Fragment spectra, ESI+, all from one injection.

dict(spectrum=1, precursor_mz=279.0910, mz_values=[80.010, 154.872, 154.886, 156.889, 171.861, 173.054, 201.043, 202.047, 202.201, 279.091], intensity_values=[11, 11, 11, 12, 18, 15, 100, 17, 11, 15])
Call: Composition C18H16OP+; not identified further. A better scan would help confirm this. Much of the strong signal is not assigned to this ion. Elutes at 8.2 min. CE 10.

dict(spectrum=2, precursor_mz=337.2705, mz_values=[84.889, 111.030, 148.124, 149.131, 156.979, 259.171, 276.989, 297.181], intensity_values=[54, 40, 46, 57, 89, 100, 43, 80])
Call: Tentative composition C21H37O3+. A better scan would help confirm this. The spectrum may be mixed. Elutes at 8.2 min. CE 10.

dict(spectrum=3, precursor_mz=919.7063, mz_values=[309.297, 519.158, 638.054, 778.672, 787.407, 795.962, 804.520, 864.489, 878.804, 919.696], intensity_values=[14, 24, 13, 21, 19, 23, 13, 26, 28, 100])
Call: Tentative composition C57H100KO6+. This ion alone may not settle the call. Much of the strong signal is not assigned to this ion. Elutes at 8.2 min. CE 10.

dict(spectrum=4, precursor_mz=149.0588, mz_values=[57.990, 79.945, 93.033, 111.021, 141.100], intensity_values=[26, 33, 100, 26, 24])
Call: Tentative composition C9H9O2+. Elutes at 8.2 min. CE 10.

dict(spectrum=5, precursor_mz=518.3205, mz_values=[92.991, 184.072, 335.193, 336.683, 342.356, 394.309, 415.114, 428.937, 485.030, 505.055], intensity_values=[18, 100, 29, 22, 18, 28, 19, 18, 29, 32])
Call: Tentatively the lipid LPC 18:3 (C26H48NO7P, [M+H]+). Elutes at 8.2 min. CE 10.

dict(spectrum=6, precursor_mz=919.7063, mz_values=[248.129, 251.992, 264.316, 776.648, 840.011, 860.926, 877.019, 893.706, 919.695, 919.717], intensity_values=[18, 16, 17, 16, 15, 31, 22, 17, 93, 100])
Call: Tentative composition C57H100KO6+. This ion alone may not settle the call. Elutes at 8.2 min. CE 10.

dict(spectrum=7, precursor_mz=279.0910, mz_values=[85.909, 115.065, 118.011, 139.010, 150.851, 201.046, 202.047, 202.053, 243.179, 279.092], intensity_values=[8, 9, 13, 8, 10, 100, 11, 9, 9, 91], label=["", "", "", "", "", "C12H10OP+ loss of C6H6", "", "", "", "C18H16OP+ precursor"])
Call: [M+H]+ of C18H15OP, probably Triphenylphosphine oxide, O=P(c1ccccc1)(c1ccccc1)c1ccccc1. Class: Benzene and substituted derivatives. (p = 0.87). Elutes at 8.2 min. CE 10.
Candidates for C18H15OP [M+H]+, with the chance of each: Triphenylphosphine oxide, O=P(c1ccccc1)(c1ccccc1)c1ccccc1 (87%); something else (13%)

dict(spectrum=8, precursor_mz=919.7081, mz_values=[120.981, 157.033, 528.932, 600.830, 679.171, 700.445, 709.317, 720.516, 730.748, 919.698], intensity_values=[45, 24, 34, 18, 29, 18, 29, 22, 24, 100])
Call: Tentative composition C57H100KO6+. This ion alone may not settle the call. Much of the strong signal is not assigned to this ion. Elutes at 8.2 min. CE 10.

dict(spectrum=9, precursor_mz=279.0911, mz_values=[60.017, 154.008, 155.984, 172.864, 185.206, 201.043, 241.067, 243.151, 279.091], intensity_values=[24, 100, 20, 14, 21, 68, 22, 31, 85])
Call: Tentative composition C18H16OP+. A better scan would help confirm this. Much of the strong signal is not assigned to this ion. Elutes at 8.2 min. CE 10.

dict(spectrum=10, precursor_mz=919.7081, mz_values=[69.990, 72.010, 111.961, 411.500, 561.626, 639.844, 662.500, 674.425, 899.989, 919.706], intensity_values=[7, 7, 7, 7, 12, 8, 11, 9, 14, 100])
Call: Tentative composition C57H100KO6+. This ion alone may not settle the call. Elutes at 8.3 min. CE 10.

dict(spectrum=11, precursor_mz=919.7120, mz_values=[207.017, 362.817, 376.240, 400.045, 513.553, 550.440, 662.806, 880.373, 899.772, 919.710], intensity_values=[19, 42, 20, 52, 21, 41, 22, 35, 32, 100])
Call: Tentative composition C57H100KO6+. This ion alone may not settle the call. Much of the strong signal is not assigned to this ion. Elutes at 8.3 min. CE 10.

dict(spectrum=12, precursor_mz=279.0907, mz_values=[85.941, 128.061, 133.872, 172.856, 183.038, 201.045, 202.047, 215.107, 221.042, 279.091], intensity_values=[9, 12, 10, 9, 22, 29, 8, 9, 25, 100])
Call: Tentatively Triphenylphosphine oxide, O=P(c1ccccc1)(c1ccccc1)c1ccccc1 or a related isomer (C18H15OP, [M+H]+). Elutes at 8.3 min. CE 10.

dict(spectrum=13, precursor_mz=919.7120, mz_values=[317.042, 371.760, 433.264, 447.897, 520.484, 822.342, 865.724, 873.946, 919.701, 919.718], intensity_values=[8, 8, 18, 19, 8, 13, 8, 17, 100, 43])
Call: Tentative composition C57H100KO6+. This ion alone may not settle the call. Elutes at 8.3 min. CE 10.

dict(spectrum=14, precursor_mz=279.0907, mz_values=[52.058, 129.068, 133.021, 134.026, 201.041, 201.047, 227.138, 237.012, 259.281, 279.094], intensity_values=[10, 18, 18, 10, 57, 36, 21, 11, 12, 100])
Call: Tentative composition C18H16OP+. Elutes at 8.3 min. CE 10.

dict(spectrum=15, precursor_mz=279.0901, mz_values=[91.938, 97.934, 121.120, 171.032, 173.046, 201.045, 260.993, 264.918, 279.088, 279.094], intensity_values=[8, 18, 15, 12, 10, 100, 9, 11, 37, 57], label=["", "", "", "", "", "C12H10OP+ loss of C6H6", "", "", "", "C18H16OP+ precursor"])
Call: Tentatively Triphenylphosphine oxide, O=P(c1ccccc1)(c1ccccc1)c1ccccc1 or a related isomer (C18H15OP, [M+H]+). Class: Benzene and substituted derivatives. (p = 0.52). Elutes at 8.3 min. CE 10.
Candidates for C18H15OP [M+H]+, with the chance of each: Triphenylphosphine oxide, O=P(c1ccccc1)(c1ccccc1)c1ccccc1 (35%); something else (65%)

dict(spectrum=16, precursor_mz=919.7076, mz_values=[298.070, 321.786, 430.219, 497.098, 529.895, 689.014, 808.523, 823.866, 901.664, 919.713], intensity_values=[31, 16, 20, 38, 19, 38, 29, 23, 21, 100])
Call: Tentative composition C57H100KO6+. This ion alone may not settle the call. Much of the strong signal is not assigned to this ion. Elutes at 8.3 min. CE 10.

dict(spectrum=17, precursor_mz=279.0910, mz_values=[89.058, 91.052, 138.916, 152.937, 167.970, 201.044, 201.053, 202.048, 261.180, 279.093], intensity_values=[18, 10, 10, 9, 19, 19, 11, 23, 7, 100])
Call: Tentative composition C18H16OP+. A better scan would help confirm this. Elutes at 8.3 min. CE 10.

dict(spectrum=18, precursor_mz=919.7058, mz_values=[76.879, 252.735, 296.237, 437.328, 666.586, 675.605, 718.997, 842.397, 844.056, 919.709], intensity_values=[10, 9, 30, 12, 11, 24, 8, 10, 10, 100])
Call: Tentative composition C57H100KO6+. This ion alone may not settle the call. Elutes at 8.3 min. CE 10.

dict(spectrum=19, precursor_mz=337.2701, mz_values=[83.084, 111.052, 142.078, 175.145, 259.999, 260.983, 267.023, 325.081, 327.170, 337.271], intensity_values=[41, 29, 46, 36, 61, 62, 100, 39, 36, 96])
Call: Tentative composition C21H37O3+. A better scan would help confirm this. Much of the strong signal is not assigned to this ion. The spectrum may be mixed. Elutes at 8.3 min. CE 10.

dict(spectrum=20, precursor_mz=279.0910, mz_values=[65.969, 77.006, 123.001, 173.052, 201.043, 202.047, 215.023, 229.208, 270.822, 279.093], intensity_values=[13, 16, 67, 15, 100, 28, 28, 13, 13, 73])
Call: Tentative composition C18H16OP+. A better scan would help confirm this. Elutes at 8.3 min. CE 10.

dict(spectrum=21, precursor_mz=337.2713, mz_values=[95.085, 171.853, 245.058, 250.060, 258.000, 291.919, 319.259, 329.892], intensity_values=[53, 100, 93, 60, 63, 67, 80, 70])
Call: Tentative composition C21H37O3+. Much of the strong signal is not assigned to this ion. The spectrum may be mixed. Elutes at 8.3 min. CE 10.

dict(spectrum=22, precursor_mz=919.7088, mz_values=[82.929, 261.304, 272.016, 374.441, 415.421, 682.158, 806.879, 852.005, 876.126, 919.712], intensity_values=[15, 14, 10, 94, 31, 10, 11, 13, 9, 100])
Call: Tentative composition C57H100KO6+. This ion alone may not settle the call. Much of the strong signal is not assigned to this ion. Elutes at 8.3 min. CE 10.

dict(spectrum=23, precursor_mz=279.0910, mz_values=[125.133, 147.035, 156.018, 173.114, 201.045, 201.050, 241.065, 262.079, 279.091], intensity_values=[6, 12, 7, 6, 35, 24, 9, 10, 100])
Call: [M+H]+ of C18H15OP; best candidate, uncertain: Triphenylphosphine oxide, O=P(c1ccccc1)(c1ccccc1)c1ccccc1. Elutes at 8.3 min. CE 10.

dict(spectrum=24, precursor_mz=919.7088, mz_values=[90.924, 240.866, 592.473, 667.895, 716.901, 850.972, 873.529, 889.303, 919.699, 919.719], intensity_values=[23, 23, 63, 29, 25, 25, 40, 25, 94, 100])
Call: Tentative composition C57H100KO6+. This ion alone may not settle the call. Elutes at 8.3 min. CE 10.

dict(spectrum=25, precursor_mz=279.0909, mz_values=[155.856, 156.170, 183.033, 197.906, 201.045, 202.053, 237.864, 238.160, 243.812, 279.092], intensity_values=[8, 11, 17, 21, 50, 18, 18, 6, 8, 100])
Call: [M+H]+ of C18H15OP; best candidate, uncertain: Triphenylphosphine oxide, O=P(c1ccccc1)(c1ccccc1)c1ccccc1. Elutes at 8.3 min. CE 10.

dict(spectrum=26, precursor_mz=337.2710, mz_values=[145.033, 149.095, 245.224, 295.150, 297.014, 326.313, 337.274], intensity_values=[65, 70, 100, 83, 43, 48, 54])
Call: Tentatively the lipid MG 18:2 (C21H38O4, [M+H-H2O]+). The spectrum may be mixed. Elutes at 8.3 min. CE 10.

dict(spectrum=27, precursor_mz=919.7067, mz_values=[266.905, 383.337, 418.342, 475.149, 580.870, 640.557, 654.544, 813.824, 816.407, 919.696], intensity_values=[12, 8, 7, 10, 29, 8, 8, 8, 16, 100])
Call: Tentative composition C57H100KO6+. This ion alone may not settle the call. Elutes at 8.4 min. CE 10.

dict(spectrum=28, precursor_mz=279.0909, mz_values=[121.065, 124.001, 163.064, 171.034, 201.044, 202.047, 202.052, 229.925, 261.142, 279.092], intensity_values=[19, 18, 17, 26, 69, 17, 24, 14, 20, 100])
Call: Composition C18H16OP+; not identified further. Elutes at 8.4 min. CE 10.

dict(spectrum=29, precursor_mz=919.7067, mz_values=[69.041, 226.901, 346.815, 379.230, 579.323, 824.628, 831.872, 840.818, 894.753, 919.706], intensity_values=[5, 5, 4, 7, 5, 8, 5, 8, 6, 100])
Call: Tentative composition C57H100KO6+. This ion alone may not settle the call. Elutes at 8.4 min. CE 10.

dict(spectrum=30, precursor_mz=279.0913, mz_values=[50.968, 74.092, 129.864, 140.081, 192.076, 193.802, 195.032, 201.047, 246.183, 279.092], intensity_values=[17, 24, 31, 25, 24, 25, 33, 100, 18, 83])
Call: Tentatively Triphenylphosphine oxide, O=P(c1ccccc1)(c1ccccc1)c1ccccc1 or a related isomer (C18H15OP, [M+H]+). Much of the strong signal is not assigned to this ion. Elutes at 8.4 min. CE 10.

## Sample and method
Acquired on: Waters SYNAPT G2-S
